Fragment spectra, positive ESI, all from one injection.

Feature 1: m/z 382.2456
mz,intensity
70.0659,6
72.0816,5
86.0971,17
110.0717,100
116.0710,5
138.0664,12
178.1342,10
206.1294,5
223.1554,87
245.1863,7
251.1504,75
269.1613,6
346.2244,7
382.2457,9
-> Tentatively CCC(C)C(NC(=O)C(NC(=O)C(N)Cc1cnc[nH]1)C(C)CC)C(=O)O or a related isomer (C18H31N5O4, [M+H]+). Likely class: Polypeptides. Confidence 0.52. Eluted at 7.9 min.
Candidates for C18H31N5O4 [M+H]+, with the chance of each: CC(C)CC(NC(=O)C(CC(C)C)NC(=O)C(N)Cc1cnc[nH]1)C(=O)O (0.16) | CCC(C)C(NC(=O)C(CC(C)C)NC(=O)C(N)Cc1cnc[nH]1)C(=O)O (0.08) | CCC(C)C(NC(=O)C(NC(=O)C(N)Cc1cnc[nH]1)C(C)CC)C(=O)O (0.08) | CCC(C)C(NC(=O)C(N)Cc1cnc[nH]1)C(=O)NC(CC(C)C)C(=O)O (0.06) | not listed (0.62)
Fragment ions: 70.0659 = C4H8N+ | 72.0816 = C4H10N+ | 86.0971 = C5H12N+ | 110.0717 = C5H8N3+ | 116.0710 = C5H10NO2+ | 138.0664 = C6H8N3O+ | 178.1342 = C10H16N3+ | 206.1294 = C11H16N3O+ | 223.1554 = C11H19N4O+ | 245.1863 = C12H25N2O3+ | 251.1504 = C12H19N4O2+ | 269.1613 = C12H21N4O3+ | 346.2244 = C18H28N5O2+ (loss of 2 H2O) | 382.2457 = C18H32N5O4+ precursor

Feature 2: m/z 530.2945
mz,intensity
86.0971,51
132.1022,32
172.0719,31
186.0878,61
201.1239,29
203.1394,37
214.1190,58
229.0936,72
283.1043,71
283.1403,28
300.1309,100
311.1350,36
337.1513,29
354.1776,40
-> Small ions: 172.0719 C6H10N3O3+, 86.0971 C5H12N+. Commonly read as 86.0971 (leucine or isoleucine immonium), though other structures fit. Eluted at 7.9 min.

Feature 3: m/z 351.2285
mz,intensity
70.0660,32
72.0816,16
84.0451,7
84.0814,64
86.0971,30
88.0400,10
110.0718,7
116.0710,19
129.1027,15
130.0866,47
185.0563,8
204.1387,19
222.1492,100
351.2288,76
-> C19H31N2O4+; most likely C19H30N2O4 as [M+H]+. No structure assigned. Confidence 0.75. Eluted at 7.9 min.
Fragment ions: 70.0660 = C4H8N+ | 72.0816 = C4H10N+ | 84.0451 = C4H6NO+ | 84.0814 = C5H10N+ | 86.0971 = C5H12N+ | 88.0400 = C3H6NO2+ | 116.0710 = C5H10NO2+ | 129.1027 = C6H13N2O+ | 130.0866 = C6H12NO2+ | 185.0563 = C7H9N2O4+ | 204.1387 = C13H18NO+ | 222.1492 = C13H20NO2+ | 351.2288 = C19H31N2O4+ precursor

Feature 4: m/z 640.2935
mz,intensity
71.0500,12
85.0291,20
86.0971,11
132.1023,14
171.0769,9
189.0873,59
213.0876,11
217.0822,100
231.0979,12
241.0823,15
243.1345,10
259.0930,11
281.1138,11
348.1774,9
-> Small ions: 171.0769 C7H11N2O3+, 86.0971 C5H12N+, 85.0291 C4H5O2+, 71.0500 C4H7O+. Eluted at 7.9 min.

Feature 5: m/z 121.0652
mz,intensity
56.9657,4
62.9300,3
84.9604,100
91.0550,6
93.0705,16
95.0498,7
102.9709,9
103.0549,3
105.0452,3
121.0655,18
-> Composition C8H9O+; not identified further. A better scan would help confirm this. Much of the strong signal is not assigned to this ion. Eluted at 7.9 min.

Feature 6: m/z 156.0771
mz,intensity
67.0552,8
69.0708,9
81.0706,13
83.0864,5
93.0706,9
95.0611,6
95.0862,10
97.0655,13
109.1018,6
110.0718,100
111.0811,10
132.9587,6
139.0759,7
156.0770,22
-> Tentatively histidine, NC(Cc1c[nH]cn1)C(=O)O or a related isomer (C6H9N3O2, [M+H]+). Confidence 0.62. Eluted at 7.9 min.
Candidates for C6H9N3O2 [M+H]+, with the chance of each: histidine, NC(Cc1c[nH]cn1)C(=O)O (0.24) | not listed (0.76)
Fragment ions: 67.0552 = C5H7+ (loss of CH3N3O2) | 69.0708 = C5H9+ (loss of CHN3O2) | 95.0611 = C5H7N2+ (loss of CH3NO2) | 110.0718 = C5H8N3+ (loss of CH2O2) | 156.0770 = C6H10N3O2+ precursor

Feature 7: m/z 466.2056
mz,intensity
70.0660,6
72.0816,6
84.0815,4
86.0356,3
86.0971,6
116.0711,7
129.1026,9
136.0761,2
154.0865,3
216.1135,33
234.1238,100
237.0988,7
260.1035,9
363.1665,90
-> Best ion formula, uncertain: C19H28N7O7+. This ion alone may not settle the call. Confidence 0.68. Eluted at 8.0 min.
Fragment ions: 70.0660 = C4H8N+ | 72.0816 = C4H10N+ | 86.0971 = C5H12N+ | 116.0711 = C5H10NO2+ | 129.1026 = C6H13N2O+ | 216.1135 = C12H14N3O+ | 260.1035 = C13H14N3O3+

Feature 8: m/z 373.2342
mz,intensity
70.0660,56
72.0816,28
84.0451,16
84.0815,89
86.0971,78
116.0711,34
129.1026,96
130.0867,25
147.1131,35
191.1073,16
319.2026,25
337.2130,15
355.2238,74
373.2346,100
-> Best ion formula, uncertain: C18H33N2O6+. This spectrum alone may not be enough to confirm it. Confidence 0.55. Eluted at 8.0 min.
Candidates for C18H32N2O6 [M+H]+, with the chance of each: O=C(O)CCCCC(=O)NCCCCCCNC(=O)CCCCC(=O)O (0.20) | not listed (0.80)
Fragment ions: 70.0660 = C4H8N+ | 72.0816 = C4H10N+ | 84.0451 = C4H6NO+ | 84.0815 = C5H10N+ | 86.0971 = C5H12N+ | 116.0711 = C5H10NO2+ | 129.1026 = C6H13N2O+ | 130.0867 = C6H12NO2+ | 147.1131 = C6H15N2O2+ | 191.1073 = C12H15O2+ | 319.2026 = C18H27N2O3+ (loss of 3 H2O) | 337.2130 = C18H29N2O4+ (loss of 2 H2O) | 355.2238 = C18H31N2O5+ (loss of H2O) | 373.2346 = C18H33N2O6+ precursor

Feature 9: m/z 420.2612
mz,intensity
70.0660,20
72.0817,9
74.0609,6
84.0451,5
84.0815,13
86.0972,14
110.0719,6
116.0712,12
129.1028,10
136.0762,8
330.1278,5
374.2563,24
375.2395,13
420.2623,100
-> Precursor loses CH3NO to 375.2395, CH2O2 to 374.2563. Small ions: 129.1028 C6H13N2O+, 116.0712 C5H10NO2+, 110.0719 C5H8N3+, 86.0972 C5H12N+, 84.0815 C5H10N+, 84.0451 C4H6NO+, 74.0609 C3H8NO+, 72.0817 C4H10N+, 70.0660 C4H8N+. Commonly read as 110.0719 (histidine immonium), 86.0972 (leucine or isoleucine immonium), 84.0815 (lysine or pipecolate immonium), though other structures fit. Ranked ion formulas (unconfirmed): C21H34N5O4+ (score 0.42, explains 89%). Eluted at 8.0 min.

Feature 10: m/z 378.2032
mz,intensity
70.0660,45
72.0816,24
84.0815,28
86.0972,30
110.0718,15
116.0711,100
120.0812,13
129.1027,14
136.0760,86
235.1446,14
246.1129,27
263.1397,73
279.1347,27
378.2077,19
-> Tentatively Val-Tyr-Pro, CC(C)C(N)C(=O)NC(Cc1ccc(O)cc1)C(=O)N1CCCC1C(=O)O or a related isomer (C19H27N3O5, [M+H]+). Likely class: Carboxylic acids and derivatives. Confidence 0.51. Eluted at 8.0 min.
Candidates for C19H27N3O5 [M+H]+, with the chance of each: Val-Tyr-Pro, CC(C)C(N)C(=O)NC(Cc1ccc(O)cc1)C(=O)N1CCCC1C(=O)O (0.08) | Tyr-Val-Pro, CC(C)C(NC(=O)C(N)Cc1ccc(O)cc1)C(=O)N1CCCC1C(=O)O (0.07) | not listed (0.85)
Fragment ions: 70.0660 = C4H8N+ | 72.0816 = C4H10N+ | 84.0815 = C5H10N+ | 86.0972 = C5H12N+ | 110.0718 = C5H8N3+ | 116.0711 = C5H10NO2+ | 120.0812 = C8H10N+ | 129.1027 = C6H13N2O+ | 136.0760 = C8H10NO+ | 235.1446 = C13H19N2O2+ | 246.1129 = C14H16NO3+ | 263.1397 = C14H19N2O3+ | 279.1347 = C14H19N2O4+ (loss of C5H9NO) | 378.2077 = C19H28N3O5+ precursor

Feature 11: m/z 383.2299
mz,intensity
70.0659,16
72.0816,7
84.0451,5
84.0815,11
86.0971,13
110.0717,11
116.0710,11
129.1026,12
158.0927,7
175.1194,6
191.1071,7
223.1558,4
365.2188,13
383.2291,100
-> C18H31N4O5+; most likely C18H30N4O5 as [M+H]+. No structure assigned. A better scan would help confirm this. Confidence 0.71. Eluted at 8.0 min.
Fragment ions: 70.0659 = C4H8N+ | 72.0816 = C4H10N+ | 84.0451 = C4H6NO+ | 84.0815 = C5H10N+ | 86.0971 = C5H12N+ | 110.0717 = C5H8N3+ | 116.0710 = C5H10NO2+ | 129.1026 = C6H13N2O+ | 158.0927 = C6H12N3O2+ | 175.1194 = C6H15N4O2+ | 191.1071 = C12H15O2+ | 365.2188 = C18H29N4O4+ (loss of H2O) | 383.2291 = C18H31N4O5+ precursor

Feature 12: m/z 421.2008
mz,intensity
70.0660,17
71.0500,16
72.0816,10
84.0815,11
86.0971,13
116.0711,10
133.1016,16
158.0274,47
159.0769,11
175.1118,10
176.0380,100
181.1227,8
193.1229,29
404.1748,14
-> Precursor loses NH3 to 404.1748. Ranked ion formulas (unconfirmed): C18H33N2O7S+ (score 0.86, explains 97%). Under C18H33N2O7S+: peaks explained: 404.1748 C18H30NO7S+, 193.1229 C12H17O2+, 181.1227 C11H17O2+, 176.0380 C6H10NO3S+, 175.1118 C12H15O+, 159.0769 C6H11N2O3+, 158.0274 C6H8NO2S+, 133.1016 C10H13+, 116.0711 C5H10NO2+, 86.0971 C5H12N+, 84.0815 C5H10N+, 72.0816 C4H10N+, 71.0500 C4H7O+, 70.0660 C4H8N+. Eluted at 8.0 min.

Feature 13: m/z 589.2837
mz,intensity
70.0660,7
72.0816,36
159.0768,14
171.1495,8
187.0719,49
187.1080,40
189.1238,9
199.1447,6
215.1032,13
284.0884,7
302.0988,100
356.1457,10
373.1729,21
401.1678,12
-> Small ions: 159.0768 C6H11N2O3+, 72.0816 C4H10N+, 70.0660 C4H8N+. Eluted at 8.0 min.

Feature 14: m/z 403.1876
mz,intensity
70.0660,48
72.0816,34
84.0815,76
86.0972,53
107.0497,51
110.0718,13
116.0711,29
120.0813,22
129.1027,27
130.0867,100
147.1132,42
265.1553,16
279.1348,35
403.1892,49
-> Ranked ion formulas (unconfirmed): C21H27N2O6+ (score 0.74, explains 97%). Top candidate: [M+H]+ of C21H26N2O6. Under C21H27N2O6+: assigned ions: 279.1348 C14H19N2O4+, 265.1553 C14H21N2O3+, 147.1132 C6H15N2O2+, 130.0867 C6H12NO2+, 129.1027 C6H13N2O+, 120.0813 C8H10N+, 116.0711 C5H10NO2+, 107.0497 C7H7O+, 86.0972 C5H12N+, 84.0815 C5H10N+, 72.0816 C4H10N+, 70.0660 C4H8N+. Eluted at 8.0 min.

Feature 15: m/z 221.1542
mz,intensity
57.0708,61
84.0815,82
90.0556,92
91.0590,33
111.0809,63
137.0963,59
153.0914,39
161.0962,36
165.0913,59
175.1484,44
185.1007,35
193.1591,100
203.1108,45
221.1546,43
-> Possibly a dimer of the ion at 111.0809. Precursor loses CO to 193.1591, CH2O2 to 175.1484, C4H8 to 165.0913, C5H8 to 153.0914. Small ions: 111.0809 C7H11O+, 84.0815 C5H10N+, 57.0708 C4H9+. Commonly read as 84.0815 (lysine or pipecolate immonium), though other structures fit. Eluted at 8.0 min.

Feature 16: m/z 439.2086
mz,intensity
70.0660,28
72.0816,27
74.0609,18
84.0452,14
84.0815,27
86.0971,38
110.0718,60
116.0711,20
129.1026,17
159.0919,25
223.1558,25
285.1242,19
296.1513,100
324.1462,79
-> Likely NC(Cc1cnc[nH]1)C(=O)NC(Cc1c[nH]c2ccccc12)C(=O)N1CCCC1C(=O)O or a close isomer (C22H26N6O4, [M+H]+). Likely class: Carboxylic acids and derivatives. Confidence 0.75. Eluted at 8.0 min.
Candidates for C22H26N6O4 [M+H]+, with the chance of each: NC(Cc1cnc[nH]1)C(=O)NC(Cc1c[nH]c2ccccc12)C(=O)N1CCCC1C(=O)O (0.75) | NC(Cc1c[nH]c2ccccc12)C(=O)NC(Cc1cnc[nH]1)C(=O)N1CCCC1C(=O)O (0.05) | not listed (0.20)
Fragment ions: 70.0660 = C4H8N+ | 72.0816 = C4H10N+ | 74.0609 = C3H8NO+ | 84.0452 = C4H6NO+ | 84.0815 = C5H10N+ | 86.0971 = C5H12N+ | 110.0718 = C5H8N3+ | 116.0711 = C5H10NO2+ | 129.1026 = C6H13N2O+ | 159.0919 = C10H11N2+ | 223.1558 = C11H19N4O+ | 285.1242 = C16H17N2O3+ | 296.1513 = C16H18N5O+ | 324.1462 = C17H18N5O2+

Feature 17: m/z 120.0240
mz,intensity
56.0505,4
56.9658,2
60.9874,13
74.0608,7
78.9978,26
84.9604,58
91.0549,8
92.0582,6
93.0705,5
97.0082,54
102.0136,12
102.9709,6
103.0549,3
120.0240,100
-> Precursor loses H2O to 102.0136. Small ions: 56.0505 C3H6N+. Eluted at 8.1 min.

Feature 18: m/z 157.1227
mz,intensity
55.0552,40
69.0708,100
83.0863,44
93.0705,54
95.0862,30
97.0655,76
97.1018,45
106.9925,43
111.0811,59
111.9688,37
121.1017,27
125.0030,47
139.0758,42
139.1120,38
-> Precursor loses H2O to 139.1120, 2 H2O to 121.1017, C2H6O to 111.0811, C2H4O2 to 97.1018. Small ions: 111.0811 C7H11O+, 97.1018 C7H13+, 97.0655 C6H9O+, 95.0862 C7H11+, 83.0863 C6H11+, 69.0708 C5H9+, 55.0552 C4H7+. Eluted at 8.1 min.

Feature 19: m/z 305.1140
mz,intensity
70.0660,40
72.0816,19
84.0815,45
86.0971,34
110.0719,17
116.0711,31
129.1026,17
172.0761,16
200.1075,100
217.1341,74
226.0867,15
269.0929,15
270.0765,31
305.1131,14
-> Best ion formula, uncertain: C15H17N2O5+. Confidence 0.59. Eluted at 8.1 min.
Fragment ions: 70.0660 = C4H8N+ | 72.0816 = C4H10N+ | 84.0815 = C5H10N+ | 86.0971 = C5H12N+ | 116.0711 = C5H10NO2+ | 172.0761 = C11H10NO+ | 200.1075 = C13H14NO+ | 217.1341 = C13H17N2O+ (loss of C2O4) | 226.0867 = C14H12NO2+ (loss of CH5NO3) | 269.0929 = C15H13N2O3+ (loss of 2 H2O) | 270.0765 = C15H12NO4+ (loss of H2O + NH3) | 305.1131 = C15H17N2O5+ precursor

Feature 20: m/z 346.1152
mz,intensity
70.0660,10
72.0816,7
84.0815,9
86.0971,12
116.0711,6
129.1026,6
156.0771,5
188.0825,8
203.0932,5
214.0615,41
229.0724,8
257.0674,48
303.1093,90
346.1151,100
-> Precursor loses HNCO to 303.1093. Ranked ion formulas (unconfirmed): C15H16N5O5+ (score 0.62, explains 100%). Top candidate: [M+H]+ of C15H15N5O5. Under C15H16N5O5+: fragments: 303.1093 C14H15N4O4+, 257.0674 C12H9N4O3+, 229.0724 C11H9N4O2+, 214.0615 C11H8N3O2+, 188.0825 C10H10N3O+, 156.0771 C6H10N3O2+, 116.0711 C5H10NO2+, 84.0815 C5H10N+, 72.0816 C4H10N+, 70.0660 C4H8N+. Eluted at 8.1 min.

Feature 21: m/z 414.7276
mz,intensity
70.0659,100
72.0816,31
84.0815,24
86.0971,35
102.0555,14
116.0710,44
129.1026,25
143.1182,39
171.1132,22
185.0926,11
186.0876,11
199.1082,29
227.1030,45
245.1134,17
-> Small ions: 116.0710 C5H10NO2+, 102.0555 C4H8NO2+, 86.0971 C5H12N+, 84.0815 C5H10N+, 72.0816 C4H10N+, 70.0659 C4H8N+. Commonly read as 86.0971 (leucine or isoleucine immonium), 84.0815 (lysine or pipecolate immonium), 70.0659 (proline immonium), though other structures fit. Eluted at 8.1 min.

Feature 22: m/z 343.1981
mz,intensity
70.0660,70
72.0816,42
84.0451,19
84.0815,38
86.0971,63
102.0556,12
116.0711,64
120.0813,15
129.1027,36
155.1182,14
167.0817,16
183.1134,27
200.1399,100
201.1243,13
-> C15H27N4O5+; most likely C15H26N4O5 as [M+H]+. No structure assigned. Likely class: Carboxylic acids and derivatives. Confidence 0.97. Eluted at 8.1 min.
Candidates for C15H26N4O5 [M+H]+, with the chance of each: Asn-Ile-Pro, CCC(C)C(NC(=O)C(N)CC(N)=O)C(=O)N1CCCC1C(=O)O (0.14) | Asn-Leu-Pro, CC(C)CC(NC(=O)C(N)CC(N)=O)C(=O)N1CCCC1C(=O)O (0.03) | not listed (0.83)
Fragment ions: 70.0660 = C4H8N+ | 72.0816 = C4H10N+ | 84.0451 = C4H6NO+ | 84.0815 = C5H10N+ | 86.0971 = C5H12N+ | 102.0556 = C4H8NO2+ | 116.0711 = C5H10NO2+ | 120.0813 = C8H10N+ | 129.1027 = C6H13N2O+ | 155.1182 = C8H15N2O+ | 167.0817 = C8H11N2O2+ | 183.1134 = C9H15N2O2+ | 200.1399 = C9H18N3O2+ | 201.1243 = C9H17N2O3+

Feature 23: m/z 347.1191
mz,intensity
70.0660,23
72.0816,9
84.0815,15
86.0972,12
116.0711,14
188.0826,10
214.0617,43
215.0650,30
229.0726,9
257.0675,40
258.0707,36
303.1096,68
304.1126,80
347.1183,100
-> Small ions: 116.0711 C5H10NO2+, 86.0972 C5H12N+, 84.0815 C5H10N+, 72.0816 C4H10N+, 70.0660 C4H8N+. Commonly read as 86.0972 (leucine or isoleucine immonium), 84.0815 (lysine or pipecolate immonium), 70.0660 (proline immonium), though other structures fit. Eluted at 8.1 min.

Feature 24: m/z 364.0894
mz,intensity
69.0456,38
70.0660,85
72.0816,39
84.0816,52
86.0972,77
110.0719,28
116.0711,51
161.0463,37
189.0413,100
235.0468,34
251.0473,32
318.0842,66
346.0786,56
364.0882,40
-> Precursor loses H2O to 346.0786, CH2O2 to 318.0842, C5H7NO3 to 235.0468. Ranked ion formulas (unconfirmed): C14H14N5O7+ (score 0.83, explains 95%). Top candidate: [M+H]+ of C14H13N5O7. Under C14H14N5O7+: main product ions: 346.0786 C14H12N5O6+, 318.0842 C13H12N5O5+, 235.0468 C9H7N4O4+, 189.0413 C8H5N4O2+, 161.0463 C7H5N4O+, 110.0719 C5H8N3+, 70.0660 C4H8N+, 69.0456 C3H5N2+. Eluted at 8.1 min.

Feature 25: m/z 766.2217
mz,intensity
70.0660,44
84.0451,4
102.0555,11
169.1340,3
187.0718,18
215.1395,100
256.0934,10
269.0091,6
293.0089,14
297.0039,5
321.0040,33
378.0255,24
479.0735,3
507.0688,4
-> Small ions: 102.0555 C4H8NO2+, 70.0660 C4H8N+. Commonly read as 70.0660 (proline immonium), though other structures fit. Eluted at 8.1 min.

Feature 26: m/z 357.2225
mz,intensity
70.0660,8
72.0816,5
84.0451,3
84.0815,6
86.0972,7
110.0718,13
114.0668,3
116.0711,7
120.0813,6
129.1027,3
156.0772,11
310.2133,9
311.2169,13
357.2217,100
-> Precursor loses CH2O2 to 311.2169. Small ions: 156.0772 C6H10N3O2+, 120.0813 C8H10N+, 116.0711 C5H10NO2+, 114.0668 C4H8N3O+, 110.0718 C5H8N3+, 86.0972 C5H12N+, 84.0815 C5H10N+, 84.0451 C4H6NO+, 72.0816 C4H10N+, 70.0660 C4H8N+. Commonly read as 120.0813 (phenylalanine immonium), 110.0718 (histidine immonium), 86.0972 (leucine or isoleucine immonium), though other structures fit. Eluted at 8.1 min.

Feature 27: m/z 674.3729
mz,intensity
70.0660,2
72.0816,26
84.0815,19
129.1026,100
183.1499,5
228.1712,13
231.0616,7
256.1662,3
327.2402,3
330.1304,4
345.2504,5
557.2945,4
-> Small ions: 84.0815 C5H10N+, 72.0816 C4H10N+. Commonly read as 84.0815 (lysine or pipecolate immonium), though other structures fit. Eluted at 8.1 min.

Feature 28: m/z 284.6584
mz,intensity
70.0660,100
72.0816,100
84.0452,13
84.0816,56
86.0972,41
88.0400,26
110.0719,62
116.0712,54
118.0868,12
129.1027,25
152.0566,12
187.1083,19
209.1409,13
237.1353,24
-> Small ions: 84.0816 C5H10N+, 84.0452 C4H6NO+, 72.0816 C4H10N+, 70.0660 C4H8N+. Commonly read as 84.0816 (lysine or pipecolate immonium), 70.0660 (proline immonium), though other structures fit. Eluted at 8.1 min.

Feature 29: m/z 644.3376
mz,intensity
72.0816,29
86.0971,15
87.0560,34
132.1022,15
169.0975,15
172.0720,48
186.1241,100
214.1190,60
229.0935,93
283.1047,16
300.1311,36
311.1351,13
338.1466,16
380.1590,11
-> C26H46N9O10+; most likely C26H45N9O10 as [M+H]+. No structure assigned. Likely class: Carboxylic acids and derivatives. Confidence 0.87. Eluted at 8.1 min.
Fragment ions: 72.0816 = C4H10N+ | 86.0971 = C5H12N+ | 87.0560 = C3H7N2O+ | 132.1022 = C6H14NO2+ | 169.0975 = C8H13N2O2+ | 172.0720 = C6H10N3O3+ | 186.1241 = C8H16N3O2+ | 214.1190 = C9H16N3O3+ | 380.1590 = C16H22N5O6+

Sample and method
Species: Mus musculus
Mass spectrometer: Q-Exactive
Study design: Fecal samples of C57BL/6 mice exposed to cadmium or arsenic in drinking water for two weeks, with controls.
Run details: method: nanoLC Q-Exactive positive DDA; time: 2 weeks exposure; strain: C57BL/6; material: feces; medium: drinking water
Project: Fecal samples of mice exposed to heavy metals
